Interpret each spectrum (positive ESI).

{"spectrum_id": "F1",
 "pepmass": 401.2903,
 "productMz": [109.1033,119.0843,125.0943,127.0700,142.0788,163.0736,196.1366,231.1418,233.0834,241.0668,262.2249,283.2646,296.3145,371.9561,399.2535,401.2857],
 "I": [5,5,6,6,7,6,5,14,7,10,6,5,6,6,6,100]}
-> Tentative composition C20H42NaO6+. Another ion of the same compound would help confirm this. RT 5.9 min.

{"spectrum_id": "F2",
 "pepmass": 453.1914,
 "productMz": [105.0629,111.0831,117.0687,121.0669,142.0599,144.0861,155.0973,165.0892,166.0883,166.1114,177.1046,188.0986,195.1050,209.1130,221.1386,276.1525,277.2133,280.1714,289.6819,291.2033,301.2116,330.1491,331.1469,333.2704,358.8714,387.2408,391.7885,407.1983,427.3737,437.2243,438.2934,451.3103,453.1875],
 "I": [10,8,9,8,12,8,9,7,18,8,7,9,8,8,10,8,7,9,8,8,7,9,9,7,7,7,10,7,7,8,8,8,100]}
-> Tentative composition C24H30NaO7+. Another ion of the same compound would help confirm this. RT 6.0 min.

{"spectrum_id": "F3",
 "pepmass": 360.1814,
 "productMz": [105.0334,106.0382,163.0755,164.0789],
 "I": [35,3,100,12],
 "ion": ["C7H5O+","","C10H11O2+",""]}
-> Likely Di(propylene glycol) dibenzoate, CC(COCC(C)OC(=O)c1ccccc1)OC(=O)c1ccccc1 or a close isomer (C20H22O5, [M+NH4]+). Class: Benzene and substituted derivatives. RT 6.0 min.
Candidates for C20H22O5 [M+NH4]+, with the chance of each: Di(propylene glycol) dibenzoate, CC(COCC(C)OC(=O)c1ccccc1)OC(=O)c1ccccc1: 31% | 2-(2-benzoyloxypropoxy)propyl benzoate, CC(COC(=O)c1ccccc1)OCC(C)OC(=O)c1ccccc1: 14% | 2-(1-benzoyloxypropan-2-yloxy)propyl benzoate, CC(COC(=O)c1ccccc1)OC(C)COC(=O)c1ccccc1: 6% | 3-(3-benzoyloxypropoxy)propyl benzoate, O=C(OCCCOCCCOC(=O)c1ccccc1)c1ccccc1: 4% | not listed: 45%

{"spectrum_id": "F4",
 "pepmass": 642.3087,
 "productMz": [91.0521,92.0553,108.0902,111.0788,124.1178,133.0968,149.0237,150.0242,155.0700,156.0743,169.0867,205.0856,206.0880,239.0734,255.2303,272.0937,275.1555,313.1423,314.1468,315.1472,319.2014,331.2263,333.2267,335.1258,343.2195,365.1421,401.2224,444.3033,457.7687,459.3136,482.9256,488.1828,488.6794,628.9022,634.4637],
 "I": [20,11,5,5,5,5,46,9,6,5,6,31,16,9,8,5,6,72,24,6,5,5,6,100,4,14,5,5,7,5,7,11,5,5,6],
 "ion": ["C7H7+","","","C7H11O+","","","C8H5O3+","","C8H11O3+","","C9H13O3+","C12H13O3+","","C8H15O8+","C16H31O2+","","","C19H21O4+","","","C23H27O+","C21H31O3+","C17H33O6+","C21H19O4+","","","C31H29+","","","","","","","",""]}
-> [2M+NH4]+ of C19H20O4; a weak lead is Benzyl butyl phthalate, CCCCOC(=O)c1ccccc1C(=O)OCc1ccccc1 or something close to it. Another ion of the same compound would help confirm this. RT 6.2 min.

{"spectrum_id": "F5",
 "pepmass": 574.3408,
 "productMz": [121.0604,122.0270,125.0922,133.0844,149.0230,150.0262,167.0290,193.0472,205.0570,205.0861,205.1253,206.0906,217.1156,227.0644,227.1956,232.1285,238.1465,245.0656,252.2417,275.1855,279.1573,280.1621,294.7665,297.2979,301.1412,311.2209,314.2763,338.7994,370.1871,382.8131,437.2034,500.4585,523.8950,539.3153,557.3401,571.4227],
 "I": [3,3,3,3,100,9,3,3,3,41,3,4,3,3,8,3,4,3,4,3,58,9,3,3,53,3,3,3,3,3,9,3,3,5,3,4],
 "ion": ["","","","","C8H5O3+","","","","","C12H13O3+","","","","","","","","","","","C16H23O4+","","","","C18H21O4+","","","","","","","","","","",""]}
-> Tentative composition C32H48NO8+. Another ion of the same compound would help confirm this. RT 6.3 min.

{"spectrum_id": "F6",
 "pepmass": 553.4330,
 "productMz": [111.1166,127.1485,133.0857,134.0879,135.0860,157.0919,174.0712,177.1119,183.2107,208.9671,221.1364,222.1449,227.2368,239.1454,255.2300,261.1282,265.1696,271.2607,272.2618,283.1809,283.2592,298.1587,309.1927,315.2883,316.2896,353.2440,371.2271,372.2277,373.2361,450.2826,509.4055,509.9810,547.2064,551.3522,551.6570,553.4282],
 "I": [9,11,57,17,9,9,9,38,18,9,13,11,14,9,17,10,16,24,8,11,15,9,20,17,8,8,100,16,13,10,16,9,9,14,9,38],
 "ion": ["C8H15+","C9H19+","C6H13O3+","","","","","C8H17O4+","C13H27+","","C10H21O5+","","C15H31O+","C10H23O6+","C16H31O2+","","","C17H35O2+","","","C18H35O2+","","C14H29O7+","C19H39O3+","","","C16H35O9+","","","","C27H57O8+ (C2H4O lost)","","","","","C29H61O9+ precursor"]}
-> Tentative composition C29H61O9+. This scan alone may not settle the call. RT 6.7 min.

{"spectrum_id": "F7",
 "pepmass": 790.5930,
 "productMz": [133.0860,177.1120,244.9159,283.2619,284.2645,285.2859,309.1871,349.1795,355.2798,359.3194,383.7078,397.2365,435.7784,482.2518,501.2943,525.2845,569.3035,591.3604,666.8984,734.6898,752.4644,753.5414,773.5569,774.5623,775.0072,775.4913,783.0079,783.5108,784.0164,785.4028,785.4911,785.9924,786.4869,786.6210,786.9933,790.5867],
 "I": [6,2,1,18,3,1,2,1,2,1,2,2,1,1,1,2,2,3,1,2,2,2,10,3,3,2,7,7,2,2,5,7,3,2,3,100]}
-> Tentative composition C39H84NO14+. This scan alone may not settle the call. RT 6.8 min.

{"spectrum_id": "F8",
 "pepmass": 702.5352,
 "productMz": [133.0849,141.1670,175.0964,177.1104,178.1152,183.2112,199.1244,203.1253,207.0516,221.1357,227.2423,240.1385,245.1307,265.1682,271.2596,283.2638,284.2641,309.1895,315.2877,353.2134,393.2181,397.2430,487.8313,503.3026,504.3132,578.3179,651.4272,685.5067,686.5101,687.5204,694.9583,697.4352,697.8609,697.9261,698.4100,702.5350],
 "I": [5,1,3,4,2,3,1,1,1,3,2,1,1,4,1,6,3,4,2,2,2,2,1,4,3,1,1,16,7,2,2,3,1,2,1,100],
 "ion": ["C6H13O3+","","C8H15O4+","C8H17O4+","","C13H27+","","C10H19O4+","","C10H21O5+","","C16H18NO+","C19H17+","","C17H35O2+","C18H35O2+","","C14H29O7+","C19H39O3+","C16H33O8+","","","","C22H47O12+","","","","C35H73O12+ (NH3 lost)","","","","","","","","C35H76NO12+ precursor"]}
-> Tentative composition C35H76NO12+. Class: Organooxygen compounds. This scan alone may not settle the call. RT 6.8 min.

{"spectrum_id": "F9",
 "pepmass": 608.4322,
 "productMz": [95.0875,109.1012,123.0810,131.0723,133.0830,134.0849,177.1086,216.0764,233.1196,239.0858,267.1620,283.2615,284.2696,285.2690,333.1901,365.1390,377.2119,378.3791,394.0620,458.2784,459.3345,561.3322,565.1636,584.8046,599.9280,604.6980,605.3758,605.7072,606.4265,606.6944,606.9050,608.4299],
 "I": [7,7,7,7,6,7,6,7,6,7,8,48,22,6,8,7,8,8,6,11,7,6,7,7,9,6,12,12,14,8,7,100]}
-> Tentative composition C29H63NNaO10+. Another ion of the same compound would help confirm this. RT 7.3 min.

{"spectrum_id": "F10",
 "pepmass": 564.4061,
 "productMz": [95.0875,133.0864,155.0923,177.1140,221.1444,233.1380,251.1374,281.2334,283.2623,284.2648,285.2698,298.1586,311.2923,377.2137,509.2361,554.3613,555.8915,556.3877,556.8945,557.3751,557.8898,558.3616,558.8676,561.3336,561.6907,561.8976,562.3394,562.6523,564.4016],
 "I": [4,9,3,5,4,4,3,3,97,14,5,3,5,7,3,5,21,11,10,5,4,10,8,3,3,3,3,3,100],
 "ion": ["","C6H13O3+","","","","","","","C18H35O2+","","","","","C16H34NaO8+","","","","","","","","","","","","","","","C27H59NNaO9+ precursor"]}
-> Tentative composition C27H59NNaO9+. Another ion of the same compound would help confirm this. RT 7.4 min.

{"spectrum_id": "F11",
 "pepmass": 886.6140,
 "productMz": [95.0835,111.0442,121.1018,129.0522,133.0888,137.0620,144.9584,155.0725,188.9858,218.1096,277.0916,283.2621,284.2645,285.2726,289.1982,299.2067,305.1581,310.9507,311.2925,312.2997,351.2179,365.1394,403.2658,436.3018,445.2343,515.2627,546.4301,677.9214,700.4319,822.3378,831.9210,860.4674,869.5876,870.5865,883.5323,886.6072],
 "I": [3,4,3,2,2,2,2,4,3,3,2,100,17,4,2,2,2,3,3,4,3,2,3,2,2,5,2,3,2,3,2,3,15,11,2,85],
 "ion": ["","C6H7O2+","","","","","","","","","","C18H35O2+","","","","","","","","","","","","","","C22H44O11P+","","","","","","","C48H86O11P+ (NH3 lost)","C47H85NO11P+ (CH4 lost)","","C48H89NO11P+ precursor"]}
-> Tentative composition C48H89NO11P+. RT 7.4 min.

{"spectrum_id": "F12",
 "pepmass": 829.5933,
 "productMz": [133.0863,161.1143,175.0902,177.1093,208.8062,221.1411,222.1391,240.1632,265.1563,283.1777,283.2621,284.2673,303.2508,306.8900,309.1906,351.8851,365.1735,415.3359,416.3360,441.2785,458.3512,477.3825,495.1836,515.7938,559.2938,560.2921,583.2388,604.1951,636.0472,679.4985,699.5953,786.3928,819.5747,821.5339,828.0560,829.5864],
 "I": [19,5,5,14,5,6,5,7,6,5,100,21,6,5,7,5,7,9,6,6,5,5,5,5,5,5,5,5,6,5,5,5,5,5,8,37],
 "ion": ["","","","","","","","","","","C18H35O2+","","C17H35O4+","","C14H29O7+","","","","","","","","","","C28H48O9P+","","","","","C40H72O6P+","","","","","","C46H86O10P+ precursor"]}
-> Tentative composition C46H86O10P+. Another ion of the same compound would help confirm this. RT 7.5 min.

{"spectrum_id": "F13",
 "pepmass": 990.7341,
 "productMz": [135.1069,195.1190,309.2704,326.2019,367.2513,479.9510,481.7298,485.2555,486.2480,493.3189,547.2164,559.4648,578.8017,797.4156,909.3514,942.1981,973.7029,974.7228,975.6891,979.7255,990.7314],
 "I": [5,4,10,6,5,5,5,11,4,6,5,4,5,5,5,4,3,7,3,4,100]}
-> Tentative composition C54H104NO14+. Another ion of the same compound would help confirm this. RT 7.8 min.

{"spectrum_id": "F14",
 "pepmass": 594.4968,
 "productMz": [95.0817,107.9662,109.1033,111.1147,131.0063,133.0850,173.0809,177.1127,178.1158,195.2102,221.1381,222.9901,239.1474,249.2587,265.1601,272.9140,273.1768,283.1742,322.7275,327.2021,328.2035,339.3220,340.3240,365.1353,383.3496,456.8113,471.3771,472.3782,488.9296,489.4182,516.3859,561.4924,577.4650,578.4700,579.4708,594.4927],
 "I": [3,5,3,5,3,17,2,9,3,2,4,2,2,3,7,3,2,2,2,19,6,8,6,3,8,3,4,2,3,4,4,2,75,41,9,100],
 "ion": ["","","","C8H15+","","","","","","","","","","","","","","","","C14H31O8+","","","","","","","","","","","","","C32H65O8+ (NH3 lost)","","","C32H68NO8+ precursor"]}
-> Tentative composition C32H68NO8+. This scan alone may not settle the call. RT 8.0 min.
Candidates for C32H64O8 [M+NH4]+, with the chance of each: CCCCCCCCC=CCCCCCCCCOCCOCCOCCOCCOCCOCCOCCO: 34% | not listed: 66%

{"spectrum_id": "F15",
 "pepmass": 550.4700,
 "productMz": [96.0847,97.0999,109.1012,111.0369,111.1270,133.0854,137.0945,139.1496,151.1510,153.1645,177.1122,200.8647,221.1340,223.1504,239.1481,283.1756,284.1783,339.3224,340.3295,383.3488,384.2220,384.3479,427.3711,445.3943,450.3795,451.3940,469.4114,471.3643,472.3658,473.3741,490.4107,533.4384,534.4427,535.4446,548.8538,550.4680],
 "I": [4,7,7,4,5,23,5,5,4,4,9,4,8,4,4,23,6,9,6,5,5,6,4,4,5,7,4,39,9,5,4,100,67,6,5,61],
 "ion": ["","C7H13+","C8H13+","","","","C9H13O+","","","C11H21+","","","","","","C12H27O7+","","","","","","","","","C24H52NO6+","","","","","","","C30H61O7+ (NH3 lost)","","","","C30H64NO7+ precursor"]}
-> Ion C30H64NO7+, likely [M+NH4]+ of C30H60O7; structure open. This scan alone may not settle the call. RT 8.1 min.
Candidates for C30H60O7 [M+NH4]+, with the chance of each: CCCCCCCCC=CCCCCCCCCOCCOCCOCCOCCOCCOCCO: 39% | not listed: 61%

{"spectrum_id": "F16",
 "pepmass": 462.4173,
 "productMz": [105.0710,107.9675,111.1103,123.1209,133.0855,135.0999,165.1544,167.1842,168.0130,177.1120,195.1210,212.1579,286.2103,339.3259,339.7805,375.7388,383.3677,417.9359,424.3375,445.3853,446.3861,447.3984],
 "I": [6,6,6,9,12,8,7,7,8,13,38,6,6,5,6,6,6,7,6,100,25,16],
 "ion": ["C8H9+","","","","","C6H15O3+","","","","","C8H19O5+","","","","","","","","","C26H53O5+ (NH3 lost)","",""]}
-> [M+NH4]+ of C26H52O5; a weak lead is 2-[2-[2-(2-octadec-9-enoxyethoxy)ethoxy]ethoxy]ethanol, CCCCCCCCC=CCCCCCCCCOCCOCCOCCOCCO or something close to it. Class: Organooxygen compounds. RT 8.1 min.
Candidates for C26H52O5 [M+NH4]+, with the chance of each: 2-[2-[2-(2-octadec-9-enoxyethoxy)ethoxy]ethoxy]ethanol, CCCCCCCCC=CCCCCCCCCOCCOCCOCCOCCO: 63% | not listed: 37%

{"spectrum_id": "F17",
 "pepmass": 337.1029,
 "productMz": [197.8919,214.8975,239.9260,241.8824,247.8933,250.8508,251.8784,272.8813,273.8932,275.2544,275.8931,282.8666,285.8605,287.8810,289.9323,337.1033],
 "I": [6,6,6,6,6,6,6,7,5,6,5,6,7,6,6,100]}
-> Tentative composition C18H18NaO5+. Another ion of the same compound would help confirm this. RT 10.0 min.

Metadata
Source: Homo sapiens
Mass spectrometer: maXis
Material: skin swab
Data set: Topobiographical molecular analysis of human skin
